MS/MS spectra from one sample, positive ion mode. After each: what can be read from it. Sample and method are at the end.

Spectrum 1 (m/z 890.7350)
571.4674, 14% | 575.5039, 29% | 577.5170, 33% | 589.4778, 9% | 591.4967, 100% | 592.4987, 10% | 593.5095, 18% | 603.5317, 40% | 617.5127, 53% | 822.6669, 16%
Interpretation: Unknown.

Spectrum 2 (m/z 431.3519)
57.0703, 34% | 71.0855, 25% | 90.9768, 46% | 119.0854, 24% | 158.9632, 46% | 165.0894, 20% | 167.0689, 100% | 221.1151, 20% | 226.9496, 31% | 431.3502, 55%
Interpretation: Tentative composition C28H47O3+. This spectrum alone may not be enough to confirm it. Estimated probability 0.53.
Peak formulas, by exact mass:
- 431.3502 precursor
- 167.0689 C9H11O3+
- 119.0854 C9H11+
- 71.0855 C5H11+
- 57.0703 C4H9+

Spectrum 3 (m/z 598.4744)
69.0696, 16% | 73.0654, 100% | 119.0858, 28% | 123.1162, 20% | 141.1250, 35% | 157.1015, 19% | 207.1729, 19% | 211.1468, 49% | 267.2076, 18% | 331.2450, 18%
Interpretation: Small ions: 123.1162 C9H15+, 119.0858 C9H11+, 69.0696 C5H9+.

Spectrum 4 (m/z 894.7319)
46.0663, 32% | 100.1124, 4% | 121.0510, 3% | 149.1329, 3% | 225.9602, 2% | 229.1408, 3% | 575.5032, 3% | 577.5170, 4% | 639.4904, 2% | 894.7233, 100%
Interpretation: Small ions: 100.1124 C6H14N+.

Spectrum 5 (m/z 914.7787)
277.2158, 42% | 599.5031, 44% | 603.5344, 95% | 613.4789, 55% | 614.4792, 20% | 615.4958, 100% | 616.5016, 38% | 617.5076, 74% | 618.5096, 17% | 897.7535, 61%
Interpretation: Tentative composition C57H104NO7+.
Peak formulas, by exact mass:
- 897.7535 C57H101O7+
- 615.4958 C39H67O5+
- 613.4789 C39H65O5+
- 603.5344 C39H71O4+
- 599.5031 C39H67O4+
- 277.2158 C18H29O2+

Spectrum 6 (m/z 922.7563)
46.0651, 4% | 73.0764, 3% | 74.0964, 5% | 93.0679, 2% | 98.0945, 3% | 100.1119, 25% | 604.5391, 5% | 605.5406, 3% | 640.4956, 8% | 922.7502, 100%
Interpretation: Small ions: 100.1119 C6H14N+, 74.0964 C4H12N+, 73.0764 C3H9N2+, 46.0651 C2H8N+.

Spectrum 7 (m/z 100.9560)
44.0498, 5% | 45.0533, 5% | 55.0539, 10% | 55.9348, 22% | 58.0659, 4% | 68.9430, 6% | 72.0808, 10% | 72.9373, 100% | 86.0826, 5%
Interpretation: Likely inorganic or metal-containing ion. Estimated probability 0.80.

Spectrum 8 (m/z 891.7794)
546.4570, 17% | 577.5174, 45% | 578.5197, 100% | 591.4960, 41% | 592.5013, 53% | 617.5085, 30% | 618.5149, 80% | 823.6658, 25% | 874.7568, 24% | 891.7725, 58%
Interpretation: No annotation.

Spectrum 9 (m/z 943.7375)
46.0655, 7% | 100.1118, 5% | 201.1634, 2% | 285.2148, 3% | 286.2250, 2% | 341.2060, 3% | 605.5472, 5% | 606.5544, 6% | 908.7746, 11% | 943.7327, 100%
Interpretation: Small ions: 100.1118 C6H14N+, 46.0655 C2H8N+.

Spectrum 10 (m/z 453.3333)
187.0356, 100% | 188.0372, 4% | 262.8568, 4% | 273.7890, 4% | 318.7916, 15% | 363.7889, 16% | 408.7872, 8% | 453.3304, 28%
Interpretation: Formula candidates: C23H50O6P+, score 0.09.

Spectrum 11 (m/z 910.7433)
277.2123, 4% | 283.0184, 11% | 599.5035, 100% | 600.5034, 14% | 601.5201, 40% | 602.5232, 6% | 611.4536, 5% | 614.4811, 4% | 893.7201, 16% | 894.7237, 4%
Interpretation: Tentative composition C57H100NO7+. Estimated probability 0.65.
Peak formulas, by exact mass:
- 893.7201 C57H97O7+
- 599.5035 C39H67O4+

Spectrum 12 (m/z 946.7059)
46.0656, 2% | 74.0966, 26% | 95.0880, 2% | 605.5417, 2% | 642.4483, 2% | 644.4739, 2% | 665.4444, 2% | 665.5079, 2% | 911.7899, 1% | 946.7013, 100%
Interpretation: Small ions: 74.0966 C4H12N+, 46.0656 C2H8N+.

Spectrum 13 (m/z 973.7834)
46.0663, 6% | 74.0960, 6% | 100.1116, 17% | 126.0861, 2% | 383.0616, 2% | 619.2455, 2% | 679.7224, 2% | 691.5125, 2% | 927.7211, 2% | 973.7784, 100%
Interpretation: Small ions: 100.1116 C6H14N+, 74.0960 C4H12N+.

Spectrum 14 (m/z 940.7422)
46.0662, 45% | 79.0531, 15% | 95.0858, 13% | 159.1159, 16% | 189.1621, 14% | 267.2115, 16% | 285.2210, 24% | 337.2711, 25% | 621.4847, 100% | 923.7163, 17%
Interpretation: Mass differences fit NH3 to 923.7163. Small ions: 159.1159 C12H15+, 95.0858 C7H11+.

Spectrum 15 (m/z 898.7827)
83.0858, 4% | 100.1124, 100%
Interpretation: Tentative composition C57H104NO6+. Estimated probability 0.81.
Peak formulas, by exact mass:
- 100.1124 C6H14N+
- 83.0858 C6H11+

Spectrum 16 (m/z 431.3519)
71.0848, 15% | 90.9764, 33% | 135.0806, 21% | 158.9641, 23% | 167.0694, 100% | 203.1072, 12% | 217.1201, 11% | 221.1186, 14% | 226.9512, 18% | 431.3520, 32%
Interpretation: Tentative composition C28H47O3+. Estimated probability 0.82.
Peak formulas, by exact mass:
- 431.3520 precursor
- 203.1072 C13H15O2+
- 167.0694 C9H11O3+
- 135.0806 C9H11O+
- 71.0848 C5H11+

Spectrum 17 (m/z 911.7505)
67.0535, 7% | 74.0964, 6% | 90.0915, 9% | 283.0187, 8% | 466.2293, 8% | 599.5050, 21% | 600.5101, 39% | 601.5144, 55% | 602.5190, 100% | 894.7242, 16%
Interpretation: Mass differences fit NH3 to 894.7242. Small ions: 90.0915 C4H12NO+, 74.0964 C4H12N+, 67.0535 C5H7+.

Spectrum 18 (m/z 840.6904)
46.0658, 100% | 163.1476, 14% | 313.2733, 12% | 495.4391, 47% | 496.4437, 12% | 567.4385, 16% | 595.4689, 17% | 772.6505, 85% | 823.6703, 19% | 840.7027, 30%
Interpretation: Small ions: 163.1476 C12H19+.

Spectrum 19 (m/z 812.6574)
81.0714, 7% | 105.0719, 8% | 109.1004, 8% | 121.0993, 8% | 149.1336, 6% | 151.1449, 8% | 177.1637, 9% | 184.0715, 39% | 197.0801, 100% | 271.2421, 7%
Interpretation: Small ions: 109.1004 C8H13+.

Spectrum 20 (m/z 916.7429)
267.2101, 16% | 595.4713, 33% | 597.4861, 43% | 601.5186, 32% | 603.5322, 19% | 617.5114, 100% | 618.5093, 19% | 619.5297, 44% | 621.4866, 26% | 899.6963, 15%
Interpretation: Unknown.

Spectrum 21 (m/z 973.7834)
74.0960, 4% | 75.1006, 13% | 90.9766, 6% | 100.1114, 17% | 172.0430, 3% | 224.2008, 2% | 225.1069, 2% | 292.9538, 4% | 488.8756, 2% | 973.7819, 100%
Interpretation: Small ions: 100.1114 C6H14N+, 74.0960 C4H12N+.

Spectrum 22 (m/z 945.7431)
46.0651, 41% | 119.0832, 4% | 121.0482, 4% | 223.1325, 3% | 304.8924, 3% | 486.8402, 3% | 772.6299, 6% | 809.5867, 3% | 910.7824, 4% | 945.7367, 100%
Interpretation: Small ions: 46.0651 C2H8N+.

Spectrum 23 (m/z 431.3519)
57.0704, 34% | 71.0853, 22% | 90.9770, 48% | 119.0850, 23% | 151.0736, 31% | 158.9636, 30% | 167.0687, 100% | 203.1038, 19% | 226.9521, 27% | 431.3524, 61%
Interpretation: Tentative composition C28H47O3+. A better scan would help confirm this.

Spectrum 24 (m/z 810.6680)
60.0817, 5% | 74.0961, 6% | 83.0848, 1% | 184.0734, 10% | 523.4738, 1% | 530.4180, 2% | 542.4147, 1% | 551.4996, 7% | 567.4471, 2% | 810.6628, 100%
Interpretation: Small ions: 83.0848 C6H11+, 74.0961 C4H12N+.

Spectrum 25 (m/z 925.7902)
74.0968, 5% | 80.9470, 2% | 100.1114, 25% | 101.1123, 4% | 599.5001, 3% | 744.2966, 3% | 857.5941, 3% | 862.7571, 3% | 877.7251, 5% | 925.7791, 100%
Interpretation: Small ions: 100.1114 C6H14N+, 74.0968 C4H12N+.

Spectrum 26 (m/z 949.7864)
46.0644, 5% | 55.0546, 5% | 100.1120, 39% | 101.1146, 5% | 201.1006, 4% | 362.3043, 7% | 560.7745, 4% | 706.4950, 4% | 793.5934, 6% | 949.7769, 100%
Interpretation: Small ions: 100.1120 C6H14N+, 55.0546 C4H7+, 46.0644 C2H8N+.

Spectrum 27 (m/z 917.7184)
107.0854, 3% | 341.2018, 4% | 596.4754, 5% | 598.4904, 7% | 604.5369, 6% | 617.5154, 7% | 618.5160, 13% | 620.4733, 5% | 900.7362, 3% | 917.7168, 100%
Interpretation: Small ions: 107.0854 C8H11+.

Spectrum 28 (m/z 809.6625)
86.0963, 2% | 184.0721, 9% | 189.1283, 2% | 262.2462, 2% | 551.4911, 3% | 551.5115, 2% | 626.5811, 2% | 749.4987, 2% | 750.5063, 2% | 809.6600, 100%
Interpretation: Small ions: 86.0963 C5H12N+.

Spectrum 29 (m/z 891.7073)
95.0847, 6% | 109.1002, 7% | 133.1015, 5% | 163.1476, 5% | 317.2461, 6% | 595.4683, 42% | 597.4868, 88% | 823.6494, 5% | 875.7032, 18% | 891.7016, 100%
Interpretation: Small ions: 163.1476 C12H19+, 133.1015 C10H13+, 95.0847 C7H11+.

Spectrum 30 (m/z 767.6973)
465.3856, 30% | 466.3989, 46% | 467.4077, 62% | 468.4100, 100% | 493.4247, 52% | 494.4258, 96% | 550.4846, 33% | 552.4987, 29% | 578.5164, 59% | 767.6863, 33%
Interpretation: No confident match or formula.

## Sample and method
Species: Homo sapiens
MS platform: 6545 Q-TOF LC/MS
Project: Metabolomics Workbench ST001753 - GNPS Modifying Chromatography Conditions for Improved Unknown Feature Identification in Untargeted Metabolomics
Tags: GNPS
